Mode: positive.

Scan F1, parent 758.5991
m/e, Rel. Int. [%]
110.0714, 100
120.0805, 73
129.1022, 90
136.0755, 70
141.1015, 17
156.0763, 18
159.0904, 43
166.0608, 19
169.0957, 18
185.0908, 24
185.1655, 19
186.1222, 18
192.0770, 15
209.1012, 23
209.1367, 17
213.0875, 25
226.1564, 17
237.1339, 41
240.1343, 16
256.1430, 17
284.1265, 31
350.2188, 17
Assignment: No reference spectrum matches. Formula: undetermined. Eluted at 6.8 min.

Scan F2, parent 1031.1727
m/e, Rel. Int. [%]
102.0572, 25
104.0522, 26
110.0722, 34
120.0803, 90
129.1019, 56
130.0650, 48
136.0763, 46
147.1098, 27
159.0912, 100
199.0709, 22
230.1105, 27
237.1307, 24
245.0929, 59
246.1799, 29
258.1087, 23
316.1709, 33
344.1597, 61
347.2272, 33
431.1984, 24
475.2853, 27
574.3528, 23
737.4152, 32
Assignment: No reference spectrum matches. Formula: undetermined. Low-mass fragments fit 136.0763 C8H10NO+, 130.0650 C9H8N+. Commonly read as 136.0763 (tyrosine immonium), 130.0650 (indole methylene), though other structures fit. Eluted at 6.9 min.

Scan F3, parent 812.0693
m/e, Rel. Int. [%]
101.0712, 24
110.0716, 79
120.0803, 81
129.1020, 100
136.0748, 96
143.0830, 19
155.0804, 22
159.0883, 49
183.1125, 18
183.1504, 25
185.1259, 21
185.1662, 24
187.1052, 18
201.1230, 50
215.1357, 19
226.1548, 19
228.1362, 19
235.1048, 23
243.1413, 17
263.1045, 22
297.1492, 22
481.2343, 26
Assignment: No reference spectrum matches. Formula: undetermined. Low-mass fragments fit 101.0712 C4H9N2O+. Eluted at 7.1 min.

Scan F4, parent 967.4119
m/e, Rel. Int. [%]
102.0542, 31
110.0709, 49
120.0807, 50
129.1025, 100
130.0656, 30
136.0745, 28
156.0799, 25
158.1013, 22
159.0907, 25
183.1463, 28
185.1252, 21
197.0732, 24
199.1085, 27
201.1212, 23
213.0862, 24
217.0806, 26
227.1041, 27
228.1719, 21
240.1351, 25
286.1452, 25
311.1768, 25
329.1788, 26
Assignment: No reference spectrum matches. Formula: undetermined. Low-mass fragments fit 130.0656 C9H8N+, 102.0542 C4H8NO2+. Commonly read as 130.0656 (indole methylene), though other structures fit. Eluted at 6.9 min.

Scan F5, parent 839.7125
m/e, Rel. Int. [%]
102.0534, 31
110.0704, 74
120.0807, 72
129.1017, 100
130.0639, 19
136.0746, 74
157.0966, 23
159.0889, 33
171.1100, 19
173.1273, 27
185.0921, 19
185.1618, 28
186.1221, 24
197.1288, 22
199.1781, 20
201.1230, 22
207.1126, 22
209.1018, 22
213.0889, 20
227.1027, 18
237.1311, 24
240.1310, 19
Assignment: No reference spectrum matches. Formula: undetermined. Low-mass fragments fit 102.0534 C4H8NO2+. Eluted at 7.0 min.

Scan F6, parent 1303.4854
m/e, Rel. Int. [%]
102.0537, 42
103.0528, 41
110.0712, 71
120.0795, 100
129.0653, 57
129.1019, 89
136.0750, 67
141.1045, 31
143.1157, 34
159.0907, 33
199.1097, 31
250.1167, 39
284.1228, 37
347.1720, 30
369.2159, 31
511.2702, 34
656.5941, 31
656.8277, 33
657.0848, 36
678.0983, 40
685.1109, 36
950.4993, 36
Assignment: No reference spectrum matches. Formula: undetermined. Low-mass fragments fit 102.0537 C4H8NO2+. Eluted at 7.0 min.

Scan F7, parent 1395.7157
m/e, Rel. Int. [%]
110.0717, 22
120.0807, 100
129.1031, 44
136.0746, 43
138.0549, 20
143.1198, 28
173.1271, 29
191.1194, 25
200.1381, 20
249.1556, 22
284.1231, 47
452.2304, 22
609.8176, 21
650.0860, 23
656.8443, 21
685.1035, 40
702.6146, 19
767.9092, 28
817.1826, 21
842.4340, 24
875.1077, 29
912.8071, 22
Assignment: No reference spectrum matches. Formula: undetermined. Eluted at 6.9 min.

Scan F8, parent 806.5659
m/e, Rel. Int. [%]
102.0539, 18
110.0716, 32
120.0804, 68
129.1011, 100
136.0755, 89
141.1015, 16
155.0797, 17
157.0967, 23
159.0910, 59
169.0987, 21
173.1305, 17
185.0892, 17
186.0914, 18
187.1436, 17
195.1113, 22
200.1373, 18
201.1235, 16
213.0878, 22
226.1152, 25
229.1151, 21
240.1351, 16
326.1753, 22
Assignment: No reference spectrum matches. Formula: undetermined. Low-mass fragments fit 102.0539 C4H8NO2+. Eluted at 7.1 min.

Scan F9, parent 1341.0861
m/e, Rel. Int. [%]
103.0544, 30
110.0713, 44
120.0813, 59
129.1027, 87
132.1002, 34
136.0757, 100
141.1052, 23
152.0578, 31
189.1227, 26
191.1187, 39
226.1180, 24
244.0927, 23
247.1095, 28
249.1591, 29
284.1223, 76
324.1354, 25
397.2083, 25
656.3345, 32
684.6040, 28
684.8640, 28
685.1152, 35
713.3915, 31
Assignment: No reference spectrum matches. Formula: undetermined. Low-mass fragments fit 103.0544 C8H7+. Eluted at 6.9 min.

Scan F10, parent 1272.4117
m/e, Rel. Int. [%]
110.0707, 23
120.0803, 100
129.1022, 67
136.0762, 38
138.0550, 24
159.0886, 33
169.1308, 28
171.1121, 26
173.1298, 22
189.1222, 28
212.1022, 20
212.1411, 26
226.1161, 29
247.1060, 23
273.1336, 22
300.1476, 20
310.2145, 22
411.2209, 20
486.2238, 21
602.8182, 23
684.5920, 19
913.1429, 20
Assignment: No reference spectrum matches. Formula: undetermined. Low-mass fragments fit 136.0762 C8H10NO+. Commonly read as 136.0762 (tyrosine immonium), though other structures fit. Eluted at 7.1 min.

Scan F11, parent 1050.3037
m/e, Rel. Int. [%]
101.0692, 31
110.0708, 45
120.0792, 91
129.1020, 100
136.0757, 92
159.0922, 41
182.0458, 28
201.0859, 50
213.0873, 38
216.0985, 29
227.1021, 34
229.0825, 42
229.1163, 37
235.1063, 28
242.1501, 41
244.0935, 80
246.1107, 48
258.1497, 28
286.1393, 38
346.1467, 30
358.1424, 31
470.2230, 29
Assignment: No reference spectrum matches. Formula: undetermined. Eluted at 7.1 min.

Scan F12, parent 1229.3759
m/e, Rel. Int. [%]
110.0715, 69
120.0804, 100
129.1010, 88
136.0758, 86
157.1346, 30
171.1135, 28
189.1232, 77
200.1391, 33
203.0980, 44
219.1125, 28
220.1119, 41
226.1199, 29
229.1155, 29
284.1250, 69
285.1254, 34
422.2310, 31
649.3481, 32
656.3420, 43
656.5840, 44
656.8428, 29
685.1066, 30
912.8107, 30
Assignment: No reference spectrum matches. Formula: undetermined. Low-mass fragments fit 157.1346 C8H17N2O+. Eluted at 6.9 min.

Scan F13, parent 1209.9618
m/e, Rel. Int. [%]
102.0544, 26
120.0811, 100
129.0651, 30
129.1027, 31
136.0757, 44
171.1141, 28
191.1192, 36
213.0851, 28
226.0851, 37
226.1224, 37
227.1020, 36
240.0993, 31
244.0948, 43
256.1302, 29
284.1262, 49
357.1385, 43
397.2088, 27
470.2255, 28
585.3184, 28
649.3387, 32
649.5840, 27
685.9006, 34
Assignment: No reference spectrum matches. Formula: undetermined. Low-mass fragments fit 102.0544 C4H8NO2+. Eluted at 7.0 min.

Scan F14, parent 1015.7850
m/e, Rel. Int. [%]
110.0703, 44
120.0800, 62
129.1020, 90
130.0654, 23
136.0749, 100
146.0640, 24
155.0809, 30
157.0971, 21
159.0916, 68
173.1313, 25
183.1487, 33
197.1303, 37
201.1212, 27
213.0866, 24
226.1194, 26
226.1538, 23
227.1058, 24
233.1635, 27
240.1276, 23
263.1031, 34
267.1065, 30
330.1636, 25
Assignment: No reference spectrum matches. Formula: undetermined. Low-mass fragments fit 130.0654 C9H8N+. Commonly read as 130.0654 (indole methylene), though other structures fit. Eluted at 7.1 min.

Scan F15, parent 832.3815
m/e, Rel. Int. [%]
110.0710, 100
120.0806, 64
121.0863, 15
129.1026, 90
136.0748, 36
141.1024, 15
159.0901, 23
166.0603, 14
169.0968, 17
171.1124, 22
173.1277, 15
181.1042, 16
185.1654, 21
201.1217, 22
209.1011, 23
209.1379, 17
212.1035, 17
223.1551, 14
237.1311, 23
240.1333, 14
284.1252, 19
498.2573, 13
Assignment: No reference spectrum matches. Formula: undetermined. Eluted at 6.8 min.

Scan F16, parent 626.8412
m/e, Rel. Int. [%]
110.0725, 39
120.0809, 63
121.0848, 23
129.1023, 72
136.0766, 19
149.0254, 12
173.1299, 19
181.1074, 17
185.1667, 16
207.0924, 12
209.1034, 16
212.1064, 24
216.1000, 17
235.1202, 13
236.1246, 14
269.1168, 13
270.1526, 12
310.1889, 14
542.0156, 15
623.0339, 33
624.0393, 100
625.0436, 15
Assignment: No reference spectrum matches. Formula: undetermined. Low-mass fragments fit 136.0766 C8H10NO+. Commonly read as 136.0766 (tyrosine immonium), though other structures fit. Eluted at 6.8 min.

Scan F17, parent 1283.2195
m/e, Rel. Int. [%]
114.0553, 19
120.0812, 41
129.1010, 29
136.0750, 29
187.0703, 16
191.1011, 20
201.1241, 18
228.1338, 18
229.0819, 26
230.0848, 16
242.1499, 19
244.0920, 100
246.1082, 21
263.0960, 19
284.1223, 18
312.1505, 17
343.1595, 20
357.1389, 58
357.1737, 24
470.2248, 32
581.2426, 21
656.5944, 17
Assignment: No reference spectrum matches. Formula: undetermined. Low-mass fragments fit 114.0553 C5H8NO2+. Eluted at 7.0 min.

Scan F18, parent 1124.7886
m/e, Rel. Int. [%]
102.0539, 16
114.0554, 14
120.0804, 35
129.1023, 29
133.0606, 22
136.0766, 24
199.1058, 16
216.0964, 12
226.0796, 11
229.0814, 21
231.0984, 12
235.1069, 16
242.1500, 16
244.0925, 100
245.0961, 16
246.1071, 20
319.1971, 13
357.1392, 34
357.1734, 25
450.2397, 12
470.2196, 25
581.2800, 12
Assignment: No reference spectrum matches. Formula: undetermined. Low-mass fragments fit 136.0766 C8H10NO+, 114.0554 C5H8NO2+, 102.0539 C4H8NO2+. Commonly read as 136.0766 (tyrosine immonium), though other structures fit. Eluted at 7.0 min.

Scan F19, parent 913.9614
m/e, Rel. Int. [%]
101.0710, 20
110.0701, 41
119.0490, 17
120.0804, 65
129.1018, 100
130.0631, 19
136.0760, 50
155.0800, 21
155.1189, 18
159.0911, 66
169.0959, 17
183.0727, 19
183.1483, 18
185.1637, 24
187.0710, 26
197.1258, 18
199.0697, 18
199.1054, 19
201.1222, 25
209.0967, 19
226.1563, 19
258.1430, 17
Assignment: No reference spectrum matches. Formula: undetermined. Low-mass fragments fit 155.1189 C8H15N2O+, 101.0710 C4H9N2O+. Eluted at 7.1 min.

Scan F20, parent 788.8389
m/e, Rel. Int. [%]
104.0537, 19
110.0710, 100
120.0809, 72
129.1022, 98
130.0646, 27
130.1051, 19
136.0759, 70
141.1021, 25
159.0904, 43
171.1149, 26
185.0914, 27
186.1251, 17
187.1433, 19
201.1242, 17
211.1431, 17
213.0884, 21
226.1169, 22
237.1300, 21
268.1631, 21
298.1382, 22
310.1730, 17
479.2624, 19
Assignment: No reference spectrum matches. Formula: undetermined. Low-mass fragments fit 130.0646 C9H8N+. Commonly read as 130.0646 (indole methylene), though other structures fit. Eluted at 7.0 min.

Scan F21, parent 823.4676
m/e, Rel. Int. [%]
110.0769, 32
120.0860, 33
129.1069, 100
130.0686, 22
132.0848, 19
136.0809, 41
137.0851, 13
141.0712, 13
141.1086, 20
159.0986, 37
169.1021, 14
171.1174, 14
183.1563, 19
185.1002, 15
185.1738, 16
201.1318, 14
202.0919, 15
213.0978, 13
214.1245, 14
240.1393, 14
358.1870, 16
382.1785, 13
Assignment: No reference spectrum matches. Formula: undetermined. Low-mass fragments fit 171.1174 C13H15+, 169.1021 C13H13+. Eluted at 6.7 min.

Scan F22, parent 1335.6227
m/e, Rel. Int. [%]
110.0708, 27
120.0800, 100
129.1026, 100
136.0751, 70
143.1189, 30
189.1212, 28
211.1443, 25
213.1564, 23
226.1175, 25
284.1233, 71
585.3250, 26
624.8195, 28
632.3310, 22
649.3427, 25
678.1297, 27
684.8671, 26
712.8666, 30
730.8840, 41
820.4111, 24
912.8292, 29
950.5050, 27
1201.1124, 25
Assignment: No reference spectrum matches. Formula: undetermined. Low-mass fragments fit 143.1189 C7H15N2O+. Eluted at 6.9 min.

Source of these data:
Species: Homo sapiens
Acquired on: maXis
Method: aqueous extract, maXis
Material: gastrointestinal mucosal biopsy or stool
Study: Human dataset
